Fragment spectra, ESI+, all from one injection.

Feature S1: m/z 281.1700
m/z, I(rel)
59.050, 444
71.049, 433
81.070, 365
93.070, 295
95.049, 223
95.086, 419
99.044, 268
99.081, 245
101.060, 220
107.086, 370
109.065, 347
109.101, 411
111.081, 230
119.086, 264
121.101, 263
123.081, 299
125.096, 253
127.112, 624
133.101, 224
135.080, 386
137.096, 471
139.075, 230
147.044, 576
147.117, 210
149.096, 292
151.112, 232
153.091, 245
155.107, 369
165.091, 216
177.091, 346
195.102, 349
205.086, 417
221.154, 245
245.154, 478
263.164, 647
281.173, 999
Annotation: Ion formula probably C11H25N2O6+. Another ion of the same compound would help confirm this. Confidence 0.70. Retention 2.8 min.
Assigned peaks: 281.173: C11H25N2O6+ (precursor); 165.091: C10H13O2+ (CH12N2O4 lost); 155.107: C9H15O2+ (C2H10N2O4 lost); 153.091: C9H13O2+ (C2H12N2O4 lost); 151.112: C10H15O+ (CH10N2O5 lost); 149.096: C10H13O+ (CH12N2O5 lost); 147.044: C9H7O2+ (C2H18N2O4 lost); 139.075: C8H11O2+ (C3H14N2O4 lost); 137.096: C9H13O+ (C2H12N2O5 lost); 135.080: C9H11O+ (C2H14N2O5 lost); 133.101: C10H13+ (CH12N2O6 lost); 127.112: C8H15O+ (C3H10N2O5 lost); 121.101: C9H13+ (C2H12N2O6 lost); 119.086: C9H11+ (C2H14N2O6 lost); 111.081: C7H11O+ (C4H14N2O5 lost); 109.101: C8H13+ (C3H12N2O6 lost); 109.065: C7H9O+ (C4H16N2O5 lost); 107.086: C8H11+ (C3H14N2O6 lost); 101.060: C5H9O2+ (C6H16N2O4 lost); 99.081: C6H11O+ (C5H14N2O5 lost); 99.044: C5H7O2+ (C6H18N2O4 lost); 95.086: C7H11+ (C4H14N2O6 lost); 95.049: C6H7O+ (C5H18N2O5 lost); 93.070: C7H9+ (C4H16N2O6 lost); 81.070: C6H9+; 71.049: C4H7O+; 59.050: C3H7O+

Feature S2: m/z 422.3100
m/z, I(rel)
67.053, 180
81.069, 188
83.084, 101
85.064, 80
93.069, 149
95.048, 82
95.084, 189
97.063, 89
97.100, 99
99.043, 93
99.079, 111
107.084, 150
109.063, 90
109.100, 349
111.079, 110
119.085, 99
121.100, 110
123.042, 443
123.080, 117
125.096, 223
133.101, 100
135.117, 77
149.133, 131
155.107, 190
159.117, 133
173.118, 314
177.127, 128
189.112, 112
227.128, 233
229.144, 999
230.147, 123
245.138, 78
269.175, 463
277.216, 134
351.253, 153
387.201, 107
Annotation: Likely the lipid MG 18:1;O3 (C21H40O7, [M+NH4]+). Confidence 0.71. Retention 2.8 min.
Assigned peaks: 351.253: C21H35O4+ (H9NO3 lost); 277.216: C18H29O2+ (C3H15NO5 lost); 229.144: C12H21O4+ (C9H23NO3 lost); 227.128: C12H19O4+ (C9H25NO3 lost); 189.112: C9H17O4+; 177.127: C12H17O+; 173.118: C9H17O3+; 159.117: C12H15+; 155.107: C9H15O2+; 149.133: C11H17+; 135.117: C10H15+; 133.101: C10H13+; 119.085: C9H11+; 67.053: C5H7+

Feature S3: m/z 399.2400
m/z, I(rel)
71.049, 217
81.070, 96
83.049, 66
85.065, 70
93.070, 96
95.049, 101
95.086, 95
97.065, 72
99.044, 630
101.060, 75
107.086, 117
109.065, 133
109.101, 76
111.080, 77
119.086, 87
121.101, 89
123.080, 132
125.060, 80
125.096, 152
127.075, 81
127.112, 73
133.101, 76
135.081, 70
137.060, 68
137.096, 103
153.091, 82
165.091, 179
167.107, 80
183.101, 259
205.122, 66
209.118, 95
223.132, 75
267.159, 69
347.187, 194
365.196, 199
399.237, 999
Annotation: Ion formula probably C21H35O7+. A better scan would help confirm this. Confidence 0.71. Retention 2.8 min.
Assigned peaks: 399.237: C21H35O7+ (precursor); 365.196: C20H29O6+ (CH6O lost); 347.187: C20H27O5+ (CH8O2 lost); 267.159: C15H23O4+ (C6H12O3 lost); 223.132: C13H19O3+ (C8H16O4 lost); 209.118: C12H17O3+ (C9H18O4 lost); 205.122: C13H17O2+ (C8H18O5 lost); 183.101: C10H15O3+; 167.107: C10H15O2+; 165.091: C10H13O2+; 153.091: C9H13O2+; 137.096: C9H13O+; 137.060: C8H9O2+; 135.081: C9H11O+; 133.101: C10H13+; 127.112: C8H15O+; 127.075: C7H11O2+; 125.060: C7H9O2+; 121.101: C9H13+; 119.086: C9H11+; 111.080: C7H11O+; 109.101: C8H13+; 109.065: C7H9O+; 107.086: C8H11+; 101.060: C5H9O2+; 99.044: C5H7O2+; 97.065: C6H9O+; 95.086: C7H11+; 95.049: C6H7O+; 93.070: C7H9+; 85.065: C5H9O+; 83.049: C5H7O+; 81.070: C6H9+; 71.049: C4H7O+

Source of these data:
Source: Homo sapiens
MS platform: Q Exactive
Extract: ethanol-water (9:1)
Material: arm skin swab
Time: day 7
Method: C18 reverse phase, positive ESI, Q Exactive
Tags: SEED, untargeted metabolomics, fecal
Repository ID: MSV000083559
